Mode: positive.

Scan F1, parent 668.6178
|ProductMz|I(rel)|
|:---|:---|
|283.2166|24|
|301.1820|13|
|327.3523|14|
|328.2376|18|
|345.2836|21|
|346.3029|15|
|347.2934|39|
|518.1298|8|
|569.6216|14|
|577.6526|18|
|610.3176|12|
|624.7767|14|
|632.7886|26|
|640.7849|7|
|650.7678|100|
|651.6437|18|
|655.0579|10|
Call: The ion is C41H82NO5+. This scan alone may not settle the call. RT = 58.0 min

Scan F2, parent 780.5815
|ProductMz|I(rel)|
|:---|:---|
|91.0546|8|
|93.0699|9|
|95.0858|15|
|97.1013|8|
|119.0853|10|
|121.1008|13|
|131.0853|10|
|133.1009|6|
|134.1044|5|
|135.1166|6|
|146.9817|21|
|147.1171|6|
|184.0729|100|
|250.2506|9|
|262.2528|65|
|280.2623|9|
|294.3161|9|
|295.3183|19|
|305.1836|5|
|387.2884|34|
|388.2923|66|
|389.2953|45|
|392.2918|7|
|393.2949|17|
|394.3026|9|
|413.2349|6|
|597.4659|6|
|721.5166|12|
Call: Best ion formula, uncertain: C45H81NO7P+. The selected precursor is its M+2 isotope peak. RT = 57.1 min

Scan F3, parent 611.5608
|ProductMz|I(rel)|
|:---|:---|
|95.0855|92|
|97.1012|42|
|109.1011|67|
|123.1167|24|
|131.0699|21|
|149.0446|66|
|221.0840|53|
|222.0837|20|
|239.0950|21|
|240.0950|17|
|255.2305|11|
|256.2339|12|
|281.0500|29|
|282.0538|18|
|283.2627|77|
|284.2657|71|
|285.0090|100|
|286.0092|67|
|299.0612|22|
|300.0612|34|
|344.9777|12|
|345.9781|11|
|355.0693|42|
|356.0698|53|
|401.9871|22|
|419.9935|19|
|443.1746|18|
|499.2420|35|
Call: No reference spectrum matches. No confident formula. Small ions: 149.0446 C5H9O5+, 123.1167 C9H15+, 109.1011 C8H13+, 97.1012 C7H13+, 95.0855 C7H11+. RT = 58.8 min

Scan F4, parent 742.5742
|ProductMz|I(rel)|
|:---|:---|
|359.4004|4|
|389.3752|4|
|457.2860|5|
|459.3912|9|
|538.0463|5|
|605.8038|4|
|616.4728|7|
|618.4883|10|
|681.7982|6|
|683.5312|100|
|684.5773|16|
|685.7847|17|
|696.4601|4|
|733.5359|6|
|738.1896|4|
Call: Best ion formula, uncertain: C42H81NO7P+. This scan alone may not settle the call. RT = 58.2 min

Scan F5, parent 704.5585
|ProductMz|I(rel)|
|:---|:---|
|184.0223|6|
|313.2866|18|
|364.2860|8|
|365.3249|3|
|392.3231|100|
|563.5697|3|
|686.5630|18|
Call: The ion is C39H79NO7P+. This scan alone may not settle the call. RT = 59.0 min

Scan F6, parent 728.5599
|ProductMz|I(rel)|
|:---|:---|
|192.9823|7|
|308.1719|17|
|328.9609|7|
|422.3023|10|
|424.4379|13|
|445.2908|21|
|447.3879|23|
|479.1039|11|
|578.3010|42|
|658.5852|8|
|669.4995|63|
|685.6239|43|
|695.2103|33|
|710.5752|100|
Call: The ion is C41H79NO7P+. This scan alone may not settle the call. RT = 58.7 min

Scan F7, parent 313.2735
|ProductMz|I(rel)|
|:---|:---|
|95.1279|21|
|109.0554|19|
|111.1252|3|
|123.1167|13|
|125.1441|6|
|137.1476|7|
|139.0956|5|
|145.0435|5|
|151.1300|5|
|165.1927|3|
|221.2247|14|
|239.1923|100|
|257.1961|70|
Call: The ion is C19H37O3+. This scan alone may not settle the call. RT = 57.3 min

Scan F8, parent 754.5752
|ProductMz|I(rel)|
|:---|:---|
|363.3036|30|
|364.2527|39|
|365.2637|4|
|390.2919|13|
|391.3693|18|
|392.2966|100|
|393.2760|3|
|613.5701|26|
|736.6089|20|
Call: Best ion formula, uncertain: C43H81NO7P+. RT = 58.1 min.
Peak assignments: 613.5701 C38H78O3P+

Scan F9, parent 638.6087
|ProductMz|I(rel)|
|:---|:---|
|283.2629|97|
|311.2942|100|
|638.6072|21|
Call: Best ion formula, uncertain: C40H80NO4+. RT = 59.0 min.
Peak assignments: 283.2629 C18H35O2+ | 311.2942 C20H39O2+ | 638.6072 precursor

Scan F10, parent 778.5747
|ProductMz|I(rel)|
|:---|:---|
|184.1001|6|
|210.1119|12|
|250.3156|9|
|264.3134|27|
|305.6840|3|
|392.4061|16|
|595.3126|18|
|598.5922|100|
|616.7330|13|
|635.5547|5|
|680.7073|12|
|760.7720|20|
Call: Best ion formula, uncertain: C45H81NO7P+. RT = 58.2 min.
Peak assignments: 210.1119 C11H16NO3+ | 598.5922 C41H76NO+

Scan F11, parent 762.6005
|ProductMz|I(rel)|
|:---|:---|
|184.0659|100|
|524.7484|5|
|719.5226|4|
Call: Best ion formula, uncertain: C42H85NO8P+. RT = 58.1 min

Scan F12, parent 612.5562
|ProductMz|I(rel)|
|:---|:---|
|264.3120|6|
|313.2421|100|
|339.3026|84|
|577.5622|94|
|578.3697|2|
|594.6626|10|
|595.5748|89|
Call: Best ion formula, uncertain: C37H74NO5+. This scan alone may not settle the call. Some main peaks are unassigned, so the spectrum may be mixed. RT = 59.8 min

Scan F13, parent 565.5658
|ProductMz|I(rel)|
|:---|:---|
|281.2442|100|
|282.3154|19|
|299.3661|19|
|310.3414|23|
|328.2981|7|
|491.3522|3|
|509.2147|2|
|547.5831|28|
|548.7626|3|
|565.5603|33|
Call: The ion is C36H73N2O2+. This scan alone may not settle the call. Some main peaks are unassigned, so the spectrum may be mixed. RT = 58.6 min

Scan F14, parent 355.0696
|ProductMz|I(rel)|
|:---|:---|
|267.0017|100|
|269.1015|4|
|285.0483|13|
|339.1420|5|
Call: Reads as siloxane background ion. This scan alone may not settle the call. RT = 57.3 min

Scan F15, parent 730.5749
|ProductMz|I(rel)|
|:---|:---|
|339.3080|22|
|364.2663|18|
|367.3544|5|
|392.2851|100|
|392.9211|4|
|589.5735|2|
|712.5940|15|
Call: The ion is C41H81NO7P+. Class: Glycerophospholipids. This scan alone may not settle the call. RT = 59.9 min

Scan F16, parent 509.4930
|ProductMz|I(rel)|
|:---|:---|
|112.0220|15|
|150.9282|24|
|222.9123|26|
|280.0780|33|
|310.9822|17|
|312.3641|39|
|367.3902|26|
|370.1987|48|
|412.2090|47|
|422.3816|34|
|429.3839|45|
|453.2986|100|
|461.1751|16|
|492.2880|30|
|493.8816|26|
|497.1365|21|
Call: Best ion formula, uncertain: C33H65O3+. This scan alone may not settle the call. Some main peaks are unassigned, so the spectrum may be mixed. RT = 59.4 min

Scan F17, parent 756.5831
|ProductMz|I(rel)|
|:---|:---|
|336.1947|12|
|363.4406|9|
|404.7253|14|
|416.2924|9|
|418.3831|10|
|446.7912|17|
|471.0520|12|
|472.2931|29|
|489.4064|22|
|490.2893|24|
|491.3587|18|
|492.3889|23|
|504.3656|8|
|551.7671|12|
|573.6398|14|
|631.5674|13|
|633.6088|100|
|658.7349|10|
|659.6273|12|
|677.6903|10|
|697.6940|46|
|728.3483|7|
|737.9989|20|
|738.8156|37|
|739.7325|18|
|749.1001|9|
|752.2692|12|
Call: Best ion formula, uncertain: C43H81NO7P+. The selected precursor is its M+2 isotope peak. RT = 58.2 min

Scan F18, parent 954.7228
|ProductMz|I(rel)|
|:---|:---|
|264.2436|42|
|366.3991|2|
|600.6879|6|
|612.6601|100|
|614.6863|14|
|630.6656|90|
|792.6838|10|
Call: The ion is C54H100NO12+. Class: Sphingolipids. This scan alone may not settle the call. RT = 58.3 min

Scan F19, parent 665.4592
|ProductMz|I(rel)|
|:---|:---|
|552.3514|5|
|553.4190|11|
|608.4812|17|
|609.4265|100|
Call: Best ion formula, uncertain: C42H64O4P+. The selected precursor is its M+2 isotope peak. RT = 57.2 min

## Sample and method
Organism: Homo sapiens
Instrument: LTQ Orbitrap Velos
Sample metadata: strain: Calu-3; extract: MPLEx chloroform/methanol, organic phase (lipids); material: cultured lung cells, lipid extract; time: 0 h; treatment: pandemic H1N1 influenza virus (Cal04); method: lipidomics LC-MS/MS, positive mode, C18 column, LTQ Orbitrap Velos
Data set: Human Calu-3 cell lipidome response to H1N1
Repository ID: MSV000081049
